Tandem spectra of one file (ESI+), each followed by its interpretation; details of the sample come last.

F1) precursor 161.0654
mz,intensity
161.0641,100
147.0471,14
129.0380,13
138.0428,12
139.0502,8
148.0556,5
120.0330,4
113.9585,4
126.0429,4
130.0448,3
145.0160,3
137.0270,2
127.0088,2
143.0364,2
Losses from the precursor: CH4O to 129.0380. Elutes at 1.4 min.

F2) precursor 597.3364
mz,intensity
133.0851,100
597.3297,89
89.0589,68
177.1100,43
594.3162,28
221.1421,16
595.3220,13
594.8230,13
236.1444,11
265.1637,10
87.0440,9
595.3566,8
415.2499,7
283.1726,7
Small ions: 89.0589 C4H9O2+, 87.0440 C4H7O2+. Commonly read as 89.0589 (polyethylene glycol unit), though other structures fit. Elutes at 3.3 min.

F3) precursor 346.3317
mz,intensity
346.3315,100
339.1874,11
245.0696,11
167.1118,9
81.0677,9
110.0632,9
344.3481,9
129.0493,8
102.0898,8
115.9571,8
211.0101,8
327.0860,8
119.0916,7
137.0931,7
Tentative composition C20H44NO3+. Elutes at 4.7 min.

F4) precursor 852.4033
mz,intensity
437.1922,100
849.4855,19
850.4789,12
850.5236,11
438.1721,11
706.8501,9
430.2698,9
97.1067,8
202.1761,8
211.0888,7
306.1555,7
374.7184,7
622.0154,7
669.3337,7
Tentative composition C48H60NaO12+. The selected precursor is its M+1 isotope peak. (p = 0.67). Elutes at 5.0 min.

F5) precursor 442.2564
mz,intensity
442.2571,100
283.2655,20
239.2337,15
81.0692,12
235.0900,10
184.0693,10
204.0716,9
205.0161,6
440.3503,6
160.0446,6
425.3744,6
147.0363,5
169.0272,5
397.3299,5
Small ions: 81.0692 C6H9+. Elutes at 7.3 min.

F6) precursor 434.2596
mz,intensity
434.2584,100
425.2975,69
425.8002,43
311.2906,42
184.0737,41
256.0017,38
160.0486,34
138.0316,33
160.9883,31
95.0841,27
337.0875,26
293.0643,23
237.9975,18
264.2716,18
Unassigned. Elutes at 7.9 min.

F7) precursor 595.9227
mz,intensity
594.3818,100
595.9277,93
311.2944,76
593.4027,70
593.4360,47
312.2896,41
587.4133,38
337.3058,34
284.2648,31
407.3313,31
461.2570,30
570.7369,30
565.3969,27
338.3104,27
No annotation. Elutes at 8.1 min.

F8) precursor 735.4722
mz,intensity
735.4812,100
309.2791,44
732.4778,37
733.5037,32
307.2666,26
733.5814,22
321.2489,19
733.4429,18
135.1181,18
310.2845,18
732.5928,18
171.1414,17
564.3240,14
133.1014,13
Small ions: 133.1014 C10H13+. Elutes at 8.8 min.

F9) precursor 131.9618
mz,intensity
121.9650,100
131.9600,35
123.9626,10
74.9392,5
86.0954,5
Likely inorganic or metal-containing ion. (p = 0.80). Elutes at 9.5 min.

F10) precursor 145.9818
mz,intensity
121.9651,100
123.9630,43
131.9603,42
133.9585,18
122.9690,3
Likely inorganic or metal-containing ion. (p = 0.80). Elutes at 10.3 min.
